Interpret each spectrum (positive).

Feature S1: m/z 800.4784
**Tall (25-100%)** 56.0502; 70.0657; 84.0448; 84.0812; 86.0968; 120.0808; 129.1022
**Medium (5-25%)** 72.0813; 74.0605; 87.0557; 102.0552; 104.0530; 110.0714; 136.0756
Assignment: Small ions: 120.0808 C8H10N+, 110.0714 C5H8N3+, 102.0552 C4H8NO2+, 87.0557 C3H7N2O+, 86.0968 C5H12N+, 84.0812 C5H10N+, 84.0448 C4H6NO+, 74.0605 C3H8NO+, 72.0813 C4H10N+, 70.0657 C4H8N+, 56.0502 C3H6N+. Possible markers: 120.0808 (phenylalanine immonium), 110.0714 (histidine immonium), 86.0968 (leucine or isoleucine immonium). tR 6.1 min.

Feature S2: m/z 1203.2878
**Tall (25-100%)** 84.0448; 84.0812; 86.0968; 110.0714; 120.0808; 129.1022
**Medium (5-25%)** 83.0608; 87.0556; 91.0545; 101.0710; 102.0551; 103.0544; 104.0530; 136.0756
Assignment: Small ions: 120.0808 C8H10N+, 110.0714 C5H8N3+, 103.0544 C8H7+, 102.0551 C4H8NO2+, 101.0710 C4H9N2O+, 91.0545 C7H7+, 87.0556 C3H7N2O+, 86.0968 C5H12N+, 84.0812 C5H10N+, 84.0448 C4H6NO+, 83.0608 C4H7N2+. Possible markers: 120.0808 (phenylalanine immonium), 110.0714 (histidine immonium), 86.0968 (leucine or isoleucine immonium). tR 6.1 min.

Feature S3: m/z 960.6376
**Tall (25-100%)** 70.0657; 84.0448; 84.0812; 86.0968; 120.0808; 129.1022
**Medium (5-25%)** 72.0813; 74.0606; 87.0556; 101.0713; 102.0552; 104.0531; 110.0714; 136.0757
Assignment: Small ions: 120.0808 C8H10N+, 110.0714 C5H8N3+, 102.0552 C4H8NO2+, 101.0713 C4H9N2O+, 87.0556 C3H7N2O+, 86.0968 C5H12N+, 84.0812 C5H10N+, 84.0448 C4H6NO+, 74.0606 C3H8NO+, 72.0813 C4H10N+, 70.0657 C4H8N+. Possible markers: 120.0808 (phenylalanine immonium), 110.0714 (histidine immonium), 86.0968 (leucine or isoleucine immonium). tR 6.2 min.

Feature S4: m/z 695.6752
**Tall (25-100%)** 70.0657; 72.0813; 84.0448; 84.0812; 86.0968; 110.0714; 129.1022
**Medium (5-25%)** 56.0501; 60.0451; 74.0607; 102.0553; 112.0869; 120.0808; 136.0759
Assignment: Small ions: 136.0759 C8H10NO+, 120.0808 C8H10N+, 112.0869 C5H10N3+, 110.0714 C5H8N3+, 102.0553 C4H8NO2+, 86.0968 C5H12N+, 84.0812 C5H10N+, 84.0448 C4H6NO+, 74.0607 C3H8NO+, 72.0813 C4H10N+, 70.0657 C4H8N+, 60.0451 C2H6NO+, 56.0501 C3H6N+. Possible markers: 120.0808 (phenylalanine immonium), 110.0714 (histidine immonium), 86.0968 (leucine or isoleucine immonium). tR 6.2 min.

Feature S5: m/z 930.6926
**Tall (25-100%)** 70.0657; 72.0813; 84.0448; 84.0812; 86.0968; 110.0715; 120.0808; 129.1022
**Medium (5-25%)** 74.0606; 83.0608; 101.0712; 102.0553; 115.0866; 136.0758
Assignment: Small ions: 136.0758 C8H10NO+, 120.0808 C8H10N+, 115.0866 C5H11N2O+, 110.0715 C5H8N3+, 102.0553 C4H8NO2+, 101.0712 C4H9N2O+, 86.0968 C5H12N+, 84.0812 C5H10N+, 84.0448 C4H6NO+, 83.0608 C4H7N2+, 74.0606 C3H8NO+, 72.0813 C4H10N+, 70.0657 C4H8N+. Possible markers: 120.0808 (phenylalanine immonium), 110.0715 (histidine immonium), 86.0968 (leucine or isoleucine immonium). tR 6.2 min.

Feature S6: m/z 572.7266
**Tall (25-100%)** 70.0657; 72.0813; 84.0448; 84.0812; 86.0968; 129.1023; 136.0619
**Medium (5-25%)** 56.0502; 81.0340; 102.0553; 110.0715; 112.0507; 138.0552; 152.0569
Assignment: Small ions: 138.0552 C7H8NO2+, 136.0619 C5H6N5+, 112.0507 C4H6N3O+, 110.0715 C5H8N3+, 102.0553 C4H8NO2+, 86.0968 C5H12N+, 84.0812 C5H10N+, 84.0448 C4H6NO+, 81.0340 C5H5O+, 72.0813 C4H10N+, 70.0657 C4H8N+, 56.0502 C3H6N+. Possible markers: 136.0619 (protonated adenine), 110.0715 (histidine immonium), 86.0968 (leucine or isoleucine immonium). tR 6.2 min.

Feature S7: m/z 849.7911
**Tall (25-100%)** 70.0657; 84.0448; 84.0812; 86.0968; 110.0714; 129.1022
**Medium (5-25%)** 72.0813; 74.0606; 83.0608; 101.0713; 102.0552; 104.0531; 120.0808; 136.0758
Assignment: Small ions: 136.0758 C8H10NO+, 120.0808 C8H10N+, 110.0714 C5H8N3+, 102.0552 C4H8NO2+, 101.0713 C4H9N2O+, 86.0968 C5H12N+, 84.0812 C5H10N+, 84.0448 C4H6NO+, 83.0608 C4H7N2+, 74.0606 C3H8NO+, 72.0813 C4H10N+, 70.0657 C4H8N+. Possible markers: 120.0808 (phenylalanine immonium), 110.0714 (histidine immonium), 86.0968 (leucine or isoleucine immonium). tR 6.2 min.

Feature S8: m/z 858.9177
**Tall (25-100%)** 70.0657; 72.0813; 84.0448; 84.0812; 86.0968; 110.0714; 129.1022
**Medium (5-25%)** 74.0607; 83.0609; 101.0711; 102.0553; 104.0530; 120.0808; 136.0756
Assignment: Small ions: 120.0808 C8H10N+, 110.0714 C5H8N3+, 102.0553 C4H8NO2+, 101.0711 C4H9N2O+, 86.0968 C5H12N+, 84.0812 C5H10N+, 84.0448 C4H6NO+, 83.0609 C4H7N2+, 74.0607 C3H8NO+, 72.0813 C4H10N+, 70.0657 C4H8N+. Possible markers: 120.0808 (phenylalanine immonium), 110.0714 (histidine immonium), 86.0968 (leucine or isoleucine immonium). tR 6.2 min.

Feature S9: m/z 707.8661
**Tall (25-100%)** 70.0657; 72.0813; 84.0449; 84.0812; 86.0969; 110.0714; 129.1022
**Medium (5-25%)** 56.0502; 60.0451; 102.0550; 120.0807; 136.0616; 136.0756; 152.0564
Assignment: Small ions: 120.0807 C8H10N+, 110.0714 C5H8N3+, 102.0550 C4H8NO2+, 86.0969 C5H12N+, 84.0812 C5H10N+, 84.0449 C4H6NO+, 72.0813 C4H10N+, 70.0657 C4H8N+, 60.0451 C2H6NO+, 56.0502 C3H6N+. Possible markers: 120.0807 (phenylalanine immonium), 110.0714 (histidine immonium), 86.0969 (leucine or isoleucine immonium). tR 6.2 min.

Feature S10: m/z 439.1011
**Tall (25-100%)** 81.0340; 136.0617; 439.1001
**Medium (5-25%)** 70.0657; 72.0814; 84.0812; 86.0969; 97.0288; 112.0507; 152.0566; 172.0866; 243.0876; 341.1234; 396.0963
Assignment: Ion formula probably C17H20N4O8P+. Likely class: Pteridines and derivatives. tR 6.2 min.
Assigned peaks: 439.1001 C17H20N4O8P+ (precursor) | 396.0963 C16H19N3O7P+ (HNCO lost) | 172.0866 C10H10N3+ | 152.0566 C4H10NO5+ | 136.0617 C4H10NO4+ | 112.0507 C4H6N3O+ | 97.0288 C5H5O2+ | 86.0969 C5H12N+ | 84.0812 C5H10N+ | 81.0340 C5H5O+ | 72.0814 C4H10N+ | 70.0657 C4H8N+
Candidates, with the chance of each: Cc1cc2nc3c(O)nc(=O)nc-3n(CC(O)C(O)C3COP(=O)(O)O3)c2cc1C as [M+H]+ (0.31) | flavin mononucleotide, Cc1cc2nc3c(O)nc(=O)nc-3n(CC(O)C(O)C(O)COP(=O)(O)O)c2cc1C as [M+H-H2O]+ (0.07) | something else (0.62)

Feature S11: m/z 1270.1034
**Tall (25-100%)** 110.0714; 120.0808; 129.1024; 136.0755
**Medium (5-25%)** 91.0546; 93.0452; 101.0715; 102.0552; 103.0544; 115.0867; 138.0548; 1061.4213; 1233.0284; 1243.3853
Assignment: Small ions: 129.1024 C6H13N2O+, 120.0808 C8H10N+, 115.0867 C5H11N2O+, 110.0714 C5H8N3+, 103.0544 C8H7+, 102.0552 C4H8NO2+, 101.0715 C4H9N2O+, 93.0452 C5H5N2+, 91.0546 C7H7+. Possible markers: 120.0808 (phenylalanine immonium), 110.0714 (histidine immonium), 91.0546 (benzyl or tropylium). tR 6.3 min.

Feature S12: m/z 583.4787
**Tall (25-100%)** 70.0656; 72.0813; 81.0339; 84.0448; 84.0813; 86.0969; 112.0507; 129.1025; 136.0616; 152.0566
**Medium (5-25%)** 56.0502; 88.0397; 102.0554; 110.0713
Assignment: Small ions: 129.1025 C6H13N2O+, 112.0507 C4H6N3O+, 110.0713 C5H8N3+, 102.0554 C4H8NO2+, 88.0397 C3H6NO2+, 86.0969 C5H12N+, 84.0813 C5H10N+, 84.0448 C4H6NO+, 81.0339 C5H5O+, 72.0813 C4H10N+, 70.0656 C4H8N+, 56.0502 C3H6N+. Possible markers: 110.0713 (histidine immonium), 86.0969 (leucine or isoleucine immonium), 84.0813 (lysine or pipecolate immonium). tR 6.3 min.

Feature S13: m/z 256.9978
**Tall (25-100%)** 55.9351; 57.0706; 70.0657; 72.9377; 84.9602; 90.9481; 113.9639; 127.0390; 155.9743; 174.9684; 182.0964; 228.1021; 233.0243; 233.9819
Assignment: No confident match or formula. tR 6.3 min.

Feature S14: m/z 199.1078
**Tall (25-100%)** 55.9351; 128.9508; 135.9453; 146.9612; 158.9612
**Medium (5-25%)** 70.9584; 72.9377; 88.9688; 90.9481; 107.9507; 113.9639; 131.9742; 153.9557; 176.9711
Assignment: Ion formula probably C9H15N2O3+. The call may need more than this one scan. Much of the strong signal is not assigned to this ion. tR 6.3 min.

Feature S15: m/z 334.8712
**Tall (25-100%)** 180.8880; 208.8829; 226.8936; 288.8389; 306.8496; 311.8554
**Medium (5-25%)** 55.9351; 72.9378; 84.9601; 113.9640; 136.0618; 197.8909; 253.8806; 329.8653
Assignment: Likely inorganic or metal-containing ion. tR 6.4 min.

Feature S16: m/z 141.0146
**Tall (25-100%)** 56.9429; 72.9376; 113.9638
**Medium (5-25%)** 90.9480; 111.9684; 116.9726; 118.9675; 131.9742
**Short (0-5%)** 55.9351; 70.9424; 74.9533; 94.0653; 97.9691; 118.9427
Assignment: Likely inorganic or metal-containing ion. tR 6.5 min.

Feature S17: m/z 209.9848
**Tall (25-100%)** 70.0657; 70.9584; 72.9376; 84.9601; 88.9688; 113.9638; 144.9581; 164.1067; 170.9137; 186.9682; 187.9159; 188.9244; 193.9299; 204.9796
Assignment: Likely inorganic or metal-containing ion. tR 6.6 min.

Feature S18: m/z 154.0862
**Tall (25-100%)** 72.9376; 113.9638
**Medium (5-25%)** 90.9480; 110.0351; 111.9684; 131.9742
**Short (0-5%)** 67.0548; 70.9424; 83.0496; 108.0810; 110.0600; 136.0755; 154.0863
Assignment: Ion formula C8H12NO2+; adduct and structure open. This ion alone may not settle the call. Much of the strong signal is not assigned to this ion. tR 6.8 min.

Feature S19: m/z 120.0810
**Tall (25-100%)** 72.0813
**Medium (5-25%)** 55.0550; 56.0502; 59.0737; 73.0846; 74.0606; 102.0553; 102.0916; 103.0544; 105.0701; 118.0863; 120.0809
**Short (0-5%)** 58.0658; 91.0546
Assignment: Ion formula C8H10N+; adduct and structure open. tR 6.8 min.

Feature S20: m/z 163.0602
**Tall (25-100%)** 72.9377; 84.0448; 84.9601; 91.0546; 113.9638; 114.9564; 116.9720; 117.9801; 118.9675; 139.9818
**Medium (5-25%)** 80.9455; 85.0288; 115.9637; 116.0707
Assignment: Small ions: 85.0288 C4H5O2+, 84.0448 C4H6NO+. Possible markers: 84.0448 (glutamate or glutamine fragment). tR 6.8 min.

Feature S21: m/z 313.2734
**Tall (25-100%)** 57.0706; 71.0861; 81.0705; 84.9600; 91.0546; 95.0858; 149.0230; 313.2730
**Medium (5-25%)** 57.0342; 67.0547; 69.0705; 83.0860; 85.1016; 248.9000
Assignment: Small ions: 95.0858 C7H11+, 91.0546 C7H7+, 85.1016 C6H13+, 83.0860 C6H11+, 81.0705 C6H9+, 71.0861 C5H11+, 69.0705 C5H9+, 67.0547 C5H7+, 57.0706 C4H9+, 57.0342 C3H5O+. Possible markers: 91.0546 (benzyl or tropylium). tR 6.8 min.

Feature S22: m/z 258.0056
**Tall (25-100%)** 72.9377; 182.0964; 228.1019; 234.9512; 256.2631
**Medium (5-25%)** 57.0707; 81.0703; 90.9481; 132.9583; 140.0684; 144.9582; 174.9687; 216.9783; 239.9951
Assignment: Precursor loses H2O to 239.9951. Small ions: 57.0707 C4H9+. tR 7.1 min.

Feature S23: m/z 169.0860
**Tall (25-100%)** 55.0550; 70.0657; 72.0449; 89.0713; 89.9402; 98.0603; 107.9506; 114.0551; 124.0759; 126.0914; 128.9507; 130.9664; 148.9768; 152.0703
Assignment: Small ions: 124.0759 C7H10NO+, 114.0551 C5H8NO2+, 98.0603 C5H8NO+, 89.0713 C3H9N2O+, 55.0550 C4H7+. tR 7.4 min.

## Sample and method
Organism or sample type: Mus musculus
Acquired on: Q Exactive Plus
Preparation in this study: Tissue homogenised in water, extracted with 50% methanol then 3:1 dichloromethane:methanol, pooled; Kinetex C8 UHPLC, Q Exactive Plus, positive mode data-dependent MS/MS.
Study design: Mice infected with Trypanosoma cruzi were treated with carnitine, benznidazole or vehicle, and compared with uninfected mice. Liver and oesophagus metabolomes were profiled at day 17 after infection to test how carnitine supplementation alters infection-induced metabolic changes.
Sample: strain: C3H/HeJ; health: acute Chagas disease; treatment: infected, vehicle (water); method: C8 column, positive mode, Q Exactive Plus; material: liver; time: 17 days after infection
Dataset: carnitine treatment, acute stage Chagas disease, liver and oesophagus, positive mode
